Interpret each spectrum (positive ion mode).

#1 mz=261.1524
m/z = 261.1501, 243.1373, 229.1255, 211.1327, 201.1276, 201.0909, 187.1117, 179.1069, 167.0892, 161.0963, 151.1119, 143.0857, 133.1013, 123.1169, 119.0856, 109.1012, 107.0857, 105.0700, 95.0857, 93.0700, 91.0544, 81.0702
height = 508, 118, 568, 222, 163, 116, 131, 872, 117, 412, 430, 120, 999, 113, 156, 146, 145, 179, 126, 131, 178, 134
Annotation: Mass differences fit CH4O to 229.1255. Small ions: 123.1169 C9H15+, 109.1012 C8H13+, 95.0857 C7H11+, 81.0702 C6H9+. Candidate ion formulas, none certain: C13H25O3S+, score 0.88. Retention 8.0 min.

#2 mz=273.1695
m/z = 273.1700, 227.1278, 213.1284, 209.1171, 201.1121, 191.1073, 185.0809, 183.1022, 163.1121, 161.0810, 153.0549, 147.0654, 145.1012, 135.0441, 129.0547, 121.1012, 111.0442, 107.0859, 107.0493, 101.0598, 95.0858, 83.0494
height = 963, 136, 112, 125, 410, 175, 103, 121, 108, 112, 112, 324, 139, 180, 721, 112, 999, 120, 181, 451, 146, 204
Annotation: Mass differences fit C2H6O to 227.1278. Ion formula probably C14H25O5+. Retention 8.7 min.

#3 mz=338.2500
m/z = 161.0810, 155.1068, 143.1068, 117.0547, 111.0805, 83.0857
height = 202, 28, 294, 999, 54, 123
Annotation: Small ions: 117.0547 C5H9O3+, 111.0805 C7H11O+, 83.0857 C6H11+. Retention 8.5 min.

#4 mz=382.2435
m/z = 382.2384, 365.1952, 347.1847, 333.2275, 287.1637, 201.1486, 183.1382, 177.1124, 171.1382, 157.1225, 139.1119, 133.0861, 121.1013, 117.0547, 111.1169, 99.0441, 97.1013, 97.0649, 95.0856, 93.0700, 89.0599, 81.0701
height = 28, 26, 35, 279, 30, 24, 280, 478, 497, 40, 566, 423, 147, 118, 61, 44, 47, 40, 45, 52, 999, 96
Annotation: Ion C17H36NO8+, likely [M+NH4]+ of C17H32O8; structure open. Likely class: Carboxylic acids and derivatives. A better scan would help confirm this. Retention 8.6 min.

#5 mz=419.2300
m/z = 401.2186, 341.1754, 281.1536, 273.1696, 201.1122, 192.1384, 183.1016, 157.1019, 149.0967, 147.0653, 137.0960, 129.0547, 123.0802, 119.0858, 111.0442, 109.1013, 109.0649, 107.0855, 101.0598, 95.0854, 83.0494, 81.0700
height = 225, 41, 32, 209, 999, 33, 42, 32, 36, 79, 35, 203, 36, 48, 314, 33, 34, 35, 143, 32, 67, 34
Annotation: Mass differences fit H2O to 401.2186. Assigned ions: 401.2186 C20H33O8+, 273.1696 C14H25O5+, 201.1122 C10H17O4+, 129.0547 C6H9O3+, 111.0442 C6H7O2+, 101.0598 C5H9O2+. [M+H]+ of C20H34O9; probably (AA-BD)2 linear, O=C(O)CCCCC(=O)OCCCCOC(=O)CCCCC(=O)OCCCCO or a near isomer. Retention 7.8 min.
Possible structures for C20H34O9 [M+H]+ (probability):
  (AA-BD)2 linear, O=C(O)CCCCC(=O)OCCCCOC(=O)CCCCC(=O)OCCCCO 18%
  something else 82%

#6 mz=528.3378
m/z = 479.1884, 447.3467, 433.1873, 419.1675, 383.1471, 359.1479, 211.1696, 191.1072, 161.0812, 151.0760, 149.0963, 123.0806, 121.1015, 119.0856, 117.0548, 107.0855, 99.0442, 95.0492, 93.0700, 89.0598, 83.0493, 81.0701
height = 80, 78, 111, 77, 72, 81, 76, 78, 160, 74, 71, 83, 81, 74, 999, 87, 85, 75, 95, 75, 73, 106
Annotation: Candidate ion formulas, none certain: C24H50NO11+, score 0.56. The first would be C24H46O11 as [M+NH4]+. If C24H50NO11+: main product ions: 161.0812 C7H13O4+, 117.0548 C5H9O3+, 93.0700 C7H9+, 81.0701 C6H9+. Retention 8.2 min.

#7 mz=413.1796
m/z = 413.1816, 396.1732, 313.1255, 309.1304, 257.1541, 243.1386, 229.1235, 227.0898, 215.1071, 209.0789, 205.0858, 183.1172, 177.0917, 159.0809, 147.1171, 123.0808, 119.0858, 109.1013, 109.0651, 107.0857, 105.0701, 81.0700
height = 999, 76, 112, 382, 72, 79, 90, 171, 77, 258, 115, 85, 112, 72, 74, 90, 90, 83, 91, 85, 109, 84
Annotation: Small ions: 123.0808 C8H11O+, 119.0858 C9H11+, 109.0651 C7H9O+, 107.0857 C8H11+, 105.0701 C8H9+. Retention 8.3 min.

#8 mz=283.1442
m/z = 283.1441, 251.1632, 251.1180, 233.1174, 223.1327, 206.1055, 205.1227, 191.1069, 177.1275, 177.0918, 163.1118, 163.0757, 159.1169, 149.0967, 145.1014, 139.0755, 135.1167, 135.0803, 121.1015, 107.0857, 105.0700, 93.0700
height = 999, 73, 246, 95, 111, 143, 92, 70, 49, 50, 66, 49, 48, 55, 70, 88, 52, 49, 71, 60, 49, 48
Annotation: Mass differences fit CH4O to 251.1180. Small ions: 163.1118 C11H15O+, 145.1014 C11H13+, 139.0755 C8H11O2+, 121.1015 C9H13+, 107.0857 C8H11+. Retention 8.3 min.

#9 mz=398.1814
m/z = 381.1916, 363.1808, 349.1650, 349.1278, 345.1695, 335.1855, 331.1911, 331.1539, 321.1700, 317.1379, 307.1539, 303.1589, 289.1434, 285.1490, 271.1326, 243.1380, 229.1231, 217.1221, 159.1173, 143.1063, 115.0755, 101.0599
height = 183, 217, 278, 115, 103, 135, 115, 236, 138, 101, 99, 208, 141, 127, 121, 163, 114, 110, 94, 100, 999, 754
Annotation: Ion C19H28NO8+, likely [M+NH4]+ of C19H24O8; structure open. Retention 8.4 min.

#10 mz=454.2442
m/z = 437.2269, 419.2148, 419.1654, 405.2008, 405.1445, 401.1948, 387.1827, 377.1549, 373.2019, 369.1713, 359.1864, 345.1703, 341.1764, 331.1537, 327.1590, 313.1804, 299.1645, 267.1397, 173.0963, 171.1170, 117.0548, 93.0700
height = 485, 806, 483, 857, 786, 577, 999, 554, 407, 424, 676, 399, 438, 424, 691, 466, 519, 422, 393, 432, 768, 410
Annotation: Fragment formulas: 369.1713 C22H25O5+, 359.1864 C21H27O5+, 327.1590 C20H23O4+, 313.1804 C20H25O3+, 171.1170 C13H15+, 117.0548 C5H9O3+. Ion C23H36NO8+, likely [M+NH4]+ of C23H32O8; structure open. Retention 8.4 min.

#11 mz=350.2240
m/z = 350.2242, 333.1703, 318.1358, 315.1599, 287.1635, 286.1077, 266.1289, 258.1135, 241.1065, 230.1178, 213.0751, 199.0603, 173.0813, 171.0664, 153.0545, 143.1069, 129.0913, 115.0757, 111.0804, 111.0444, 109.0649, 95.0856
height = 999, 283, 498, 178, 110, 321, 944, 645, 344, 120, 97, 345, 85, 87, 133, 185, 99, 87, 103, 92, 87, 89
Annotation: Small ions: 143.1069 C8H15O2+, 129.0913 C7H13O2+, 111.0804 C7H11O+, 111.0444 C6H7O2+, 95.0856 C7H11+. Retention 8.3 min.

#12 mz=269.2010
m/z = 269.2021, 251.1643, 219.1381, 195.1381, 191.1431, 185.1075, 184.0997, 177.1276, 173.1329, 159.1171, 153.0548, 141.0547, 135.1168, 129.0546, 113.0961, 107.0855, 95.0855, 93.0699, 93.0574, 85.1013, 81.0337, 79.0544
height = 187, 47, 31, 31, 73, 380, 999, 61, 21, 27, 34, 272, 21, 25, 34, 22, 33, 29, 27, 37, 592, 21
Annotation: Likely 6PPD, CC(C)CC(C)Nc1ccc(Nc2ccccc2)cc1 (C18H24N2, [M+H]+). A better scan would help confirm this. Retention 7.8 min.
Possible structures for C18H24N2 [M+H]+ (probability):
  6PPD, CC(C)CC(C)Nc1ccc(Nc2ccccc2)cc1 72%
  something else 28%

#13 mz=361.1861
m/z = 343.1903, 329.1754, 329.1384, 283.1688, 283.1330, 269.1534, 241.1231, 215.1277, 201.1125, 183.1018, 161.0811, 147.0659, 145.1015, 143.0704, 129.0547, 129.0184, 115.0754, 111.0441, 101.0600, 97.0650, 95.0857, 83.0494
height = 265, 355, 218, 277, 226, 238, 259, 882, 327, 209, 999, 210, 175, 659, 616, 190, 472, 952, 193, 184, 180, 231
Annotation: Mass differences fit C6H10O4 to 215.1277. Ion C17H29O8+, likely [M+H]+ of C17H28O8; structure open. Retention 8.8 min.

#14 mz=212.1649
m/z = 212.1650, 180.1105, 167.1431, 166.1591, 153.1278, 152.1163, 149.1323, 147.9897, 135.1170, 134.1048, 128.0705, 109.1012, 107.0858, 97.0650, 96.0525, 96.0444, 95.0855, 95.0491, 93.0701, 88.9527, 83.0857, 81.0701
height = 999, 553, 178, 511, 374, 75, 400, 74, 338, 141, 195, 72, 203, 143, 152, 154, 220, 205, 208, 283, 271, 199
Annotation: Mass differences fit CH3NO to 167.1431, CH2O2 to 166.1591. Composition C12H22NO2+; not identified further. A better scan would help confirm this. Retention 8.3 min.

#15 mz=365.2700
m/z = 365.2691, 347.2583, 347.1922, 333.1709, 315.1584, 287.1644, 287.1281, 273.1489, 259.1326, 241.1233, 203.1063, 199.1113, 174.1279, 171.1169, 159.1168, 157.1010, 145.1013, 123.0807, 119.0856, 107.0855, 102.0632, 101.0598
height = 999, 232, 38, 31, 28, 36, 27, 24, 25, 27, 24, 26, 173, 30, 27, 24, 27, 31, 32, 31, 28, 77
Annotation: Mass differences fit H2O to 347.2583. Ion formula probably C22H37O4+. Retention 8.5 min.
Possible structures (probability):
  misoprostol, CCCCC(C)(O)CC=CC1C(O)CC(=O)C1CCCCCCC(=O)OC as [M+H-H2O]+ 9%
  CCCCC(C)(O)CC=CC1C=CC(=O)C1CCCCCCC(=O)OC as [M+H]+ 3%
  something else 88%

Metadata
Source given for the study: environmental samples
Acquired on: Q Exactive
Preparation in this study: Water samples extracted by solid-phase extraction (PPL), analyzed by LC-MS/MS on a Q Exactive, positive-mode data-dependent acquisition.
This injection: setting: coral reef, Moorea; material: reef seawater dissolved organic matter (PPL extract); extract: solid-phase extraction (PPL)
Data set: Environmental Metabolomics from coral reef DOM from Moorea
